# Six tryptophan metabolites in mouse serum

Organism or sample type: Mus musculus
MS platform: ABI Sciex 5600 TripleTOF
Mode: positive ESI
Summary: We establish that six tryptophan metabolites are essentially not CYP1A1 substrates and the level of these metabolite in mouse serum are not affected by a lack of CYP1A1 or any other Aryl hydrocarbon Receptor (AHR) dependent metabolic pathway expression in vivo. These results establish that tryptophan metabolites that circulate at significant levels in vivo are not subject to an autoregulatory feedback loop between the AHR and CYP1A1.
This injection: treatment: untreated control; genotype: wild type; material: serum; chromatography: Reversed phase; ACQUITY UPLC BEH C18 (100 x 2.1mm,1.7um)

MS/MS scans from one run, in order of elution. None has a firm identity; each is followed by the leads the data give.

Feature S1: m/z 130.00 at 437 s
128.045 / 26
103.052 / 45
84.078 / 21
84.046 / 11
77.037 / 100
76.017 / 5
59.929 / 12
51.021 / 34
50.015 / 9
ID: Likely inorganic or metal-containing ion. This scan alone may not settle the call. Estimated probability 0.78.

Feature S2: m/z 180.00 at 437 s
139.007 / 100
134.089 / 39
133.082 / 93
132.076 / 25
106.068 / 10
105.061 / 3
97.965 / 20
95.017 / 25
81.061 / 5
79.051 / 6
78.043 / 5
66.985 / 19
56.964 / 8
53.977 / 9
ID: Likely calcium adduct ion: CaC6H8N2S+. Estimated probability 0.60.

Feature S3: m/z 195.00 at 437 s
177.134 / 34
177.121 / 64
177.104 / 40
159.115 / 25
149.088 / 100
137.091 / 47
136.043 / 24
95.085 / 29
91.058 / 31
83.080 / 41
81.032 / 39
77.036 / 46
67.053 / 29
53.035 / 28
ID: No annotation.

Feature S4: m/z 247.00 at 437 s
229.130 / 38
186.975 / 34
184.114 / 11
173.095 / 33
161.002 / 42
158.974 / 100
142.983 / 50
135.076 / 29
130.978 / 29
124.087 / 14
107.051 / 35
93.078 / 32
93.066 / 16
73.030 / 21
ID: Likely inorganic or metal-containing ion. This scan alone may not settle the call. Estimated probability 0.78.

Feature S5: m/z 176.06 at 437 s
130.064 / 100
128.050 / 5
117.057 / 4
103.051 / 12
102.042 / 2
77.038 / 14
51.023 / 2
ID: Likely inorganic or metal-containing ion. This scan alone may not settle the call. Estimated probability 0.78.

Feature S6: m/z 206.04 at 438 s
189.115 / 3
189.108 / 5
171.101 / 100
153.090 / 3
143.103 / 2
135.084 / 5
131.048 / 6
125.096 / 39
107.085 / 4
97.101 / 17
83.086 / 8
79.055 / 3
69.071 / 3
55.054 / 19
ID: Likely inorganic or metal-containing ion. This scan alone may not settle the call. Estimated probability 0.78.

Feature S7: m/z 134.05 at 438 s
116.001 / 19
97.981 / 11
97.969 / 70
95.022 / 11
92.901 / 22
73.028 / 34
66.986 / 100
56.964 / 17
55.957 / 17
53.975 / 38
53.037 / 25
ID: Likely inorganic or metal-containing ion. This scan alone may not settle the call. Estimated probability 0.78.

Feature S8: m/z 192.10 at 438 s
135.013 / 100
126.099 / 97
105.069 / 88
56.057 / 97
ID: Likely inorganic or metal-containing ion. This scan alone may not settle the call. Estimated probability 0.78.

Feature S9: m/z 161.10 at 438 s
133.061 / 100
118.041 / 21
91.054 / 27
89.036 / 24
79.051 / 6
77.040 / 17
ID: Likely inorganic or metal-containing ion. This scan alone may not settle the call. Estimated probability 0.78.

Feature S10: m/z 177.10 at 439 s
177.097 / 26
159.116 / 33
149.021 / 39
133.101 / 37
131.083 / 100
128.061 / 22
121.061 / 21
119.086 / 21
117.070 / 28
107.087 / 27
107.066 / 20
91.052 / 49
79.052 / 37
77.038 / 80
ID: Small ions: 133.101 C10H13+.

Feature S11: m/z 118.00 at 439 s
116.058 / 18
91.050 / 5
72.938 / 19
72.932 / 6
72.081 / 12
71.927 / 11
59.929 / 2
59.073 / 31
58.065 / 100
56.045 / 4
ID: Likely inorganic or metal-containing ion. This scan alone may not settle the call. Estimated probability 0.78.

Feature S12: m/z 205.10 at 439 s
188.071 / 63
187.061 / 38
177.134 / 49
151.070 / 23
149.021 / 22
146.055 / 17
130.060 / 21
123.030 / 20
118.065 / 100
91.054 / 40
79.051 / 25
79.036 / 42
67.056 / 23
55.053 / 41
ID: Likely inorganic or metal-containing ion. This scan alone may not settle the call. Estimated probability 0.78.

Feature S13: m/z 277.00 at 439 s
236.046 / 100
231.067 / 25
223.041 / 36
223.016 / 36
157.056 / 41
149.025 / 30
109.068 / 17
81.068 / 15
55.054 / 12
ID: Likely inorganic or metal-containing ion. This scan alone may not settle the call. Estimated probability 0.78.

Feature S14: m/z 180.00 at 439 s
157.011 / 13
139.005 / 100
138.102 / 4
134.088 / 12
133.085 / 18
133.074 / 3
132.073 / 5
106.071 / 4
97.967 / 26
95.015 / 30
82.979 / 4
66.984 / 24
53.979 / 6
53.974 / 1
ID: Likely calcium adduct ion: CaC6H8N2S+. Estimated probability 0.60.

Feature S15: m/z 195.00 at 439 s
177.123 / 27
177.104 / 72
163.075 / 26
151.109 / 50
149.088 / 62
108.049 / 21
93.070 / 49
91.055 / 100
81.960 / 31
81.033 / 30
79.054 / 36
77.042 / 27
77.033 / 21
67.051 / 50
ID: Unknown.

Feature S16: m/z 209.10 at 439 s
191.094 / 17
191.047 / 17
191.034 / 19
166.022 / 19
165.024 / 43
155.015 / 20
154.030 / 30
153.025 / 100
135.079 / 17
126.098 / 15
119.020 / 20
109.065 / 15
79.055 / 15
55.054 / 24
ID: Likely inorganic or metal-containing ion. This scan alone may not settle the call. Estimated probability 0.78.

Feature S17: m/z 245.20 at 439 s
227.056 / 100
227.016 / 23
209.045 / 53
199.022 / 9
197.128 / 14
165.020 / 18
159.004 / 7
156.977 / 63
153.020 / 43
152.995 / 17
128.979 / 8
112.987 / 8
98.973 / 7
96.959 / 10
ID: Likely inorganic or metal-containing ion. This scan alone may not settle the call. Estimated probability 0.78.

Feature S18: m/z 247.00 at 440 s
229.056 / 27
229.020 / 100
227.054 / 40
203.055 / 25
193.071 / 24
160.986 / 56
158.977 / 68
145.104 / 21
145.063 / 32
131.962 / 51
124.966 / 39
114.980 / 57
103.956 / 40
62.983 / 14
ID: Likely inorganic or metal-containing ion. This scan alone may not settle the call. Estimated probability 0.78.

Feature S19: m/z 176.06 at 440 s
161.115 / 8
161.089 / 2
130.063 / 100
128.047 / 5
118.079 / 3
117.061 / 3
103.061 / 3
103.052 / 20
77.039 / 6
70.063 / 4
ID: Likely inorganic or metal-containing ion. This scan alone may not settle the call. Estimated probability 0.78. The spectrum may be mixed.

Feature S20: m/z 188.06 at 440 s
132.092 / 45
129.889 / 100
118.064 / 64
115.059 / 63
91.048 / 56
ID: Likely inorganic or metal-containing ion. This scan alone may not settle the call. Estimated probability 0.78.

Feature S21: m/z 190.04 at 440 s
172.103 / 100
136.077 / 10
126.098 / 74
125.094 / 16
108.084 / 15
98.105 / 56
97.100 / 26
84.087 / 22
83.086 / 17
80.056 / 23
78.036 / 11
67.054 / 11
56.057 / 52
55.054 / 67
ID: Likely inorganic or metal-containing ion. This scan alone may not settle the call. Estimated probability 0.78.

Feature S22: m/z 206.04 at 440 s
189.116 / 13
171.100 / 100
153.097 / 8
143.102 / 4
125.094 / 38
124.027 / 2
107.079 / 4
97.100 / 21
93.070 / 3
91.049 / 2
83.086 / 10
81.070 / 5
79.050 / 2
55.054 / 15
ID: Likely inorganic or metal-containing ion. This scan alone may not settle the call. Estimated probability 0.78.

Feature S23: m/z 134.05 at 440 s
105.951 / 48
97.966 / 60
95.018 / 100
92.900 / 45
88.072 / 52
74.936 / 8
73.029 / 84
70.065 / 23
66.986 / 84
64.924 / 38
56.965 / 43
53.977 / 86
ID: Likely inorganic or metal-containing ion. This scan alone may not settle the call. Estimated probability 0.78.

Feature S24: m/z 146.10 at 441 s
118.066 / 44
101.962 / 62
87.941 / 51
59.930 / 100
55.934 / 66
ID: Likely inorganic or metal-containing ion. This scan alone may not settle the call. Estimated probability 0.78.

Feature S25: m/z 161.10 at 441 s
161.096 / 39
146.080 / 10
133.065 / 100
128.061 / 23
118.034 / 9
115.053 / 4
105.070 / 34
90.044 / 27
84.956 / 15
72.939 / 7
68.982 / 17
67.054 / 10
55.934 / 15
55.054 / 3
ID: Likely inorganic or metal-containing ion. This scan alone may not settle the call. Estimated probability 0.78.

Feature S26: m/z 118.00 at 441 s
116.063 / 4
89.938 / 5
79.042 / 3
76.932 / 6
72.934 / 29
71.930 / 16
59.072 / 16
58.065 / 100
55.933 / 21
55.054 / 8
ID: Likely inorganic or metal-containing ion. Estimated probability 0.80.

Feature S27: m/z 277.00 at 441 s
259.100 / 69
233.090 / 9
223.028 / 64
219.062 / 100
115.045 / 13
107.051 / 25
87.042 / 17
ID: Likely inorganic or metal-containing ion. This scan alone may not settle the call. Estimated probability 0.78.

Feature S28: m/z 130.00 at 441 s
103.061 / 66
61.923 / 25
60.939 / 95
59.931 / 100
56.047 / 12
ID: Likely inorganic or metal-containing ion. This scan alone may not settle the call. Estimated probability 0.78.

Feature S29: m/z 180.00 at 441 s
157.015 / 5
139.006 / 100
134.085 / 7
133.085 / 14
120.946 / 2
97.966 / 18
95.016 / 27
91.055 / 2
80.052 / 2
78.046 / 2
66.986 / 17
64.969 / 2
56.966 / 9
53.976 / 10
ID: Likely calcium adduct ion: CaC6H8N2S+. Estimated probability 0.60.
